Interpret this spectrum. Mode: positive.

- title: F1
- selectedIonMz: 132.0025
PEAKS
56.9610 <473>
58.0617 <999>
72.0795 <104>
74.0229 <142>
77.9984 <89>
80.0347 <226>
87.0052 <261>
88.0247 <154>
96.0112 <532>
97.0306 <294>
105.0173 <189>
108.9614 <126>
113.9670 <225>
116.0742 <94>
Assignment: Unknown. Elutes at 61 s.

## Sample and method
Sample origin: Taonia atomaria
Instrument: LCMS-qTOF
Preparation in this study: Algal surface extracted for 5 s in methanol; analysed by LC-qTOF mass spectrometry.
Material: algal surface extract
Extract: methanol, 5 s surface dip
Title: Taonia atomaria EMPREINTES project
Tags: Seaweed Surface Metabolomics
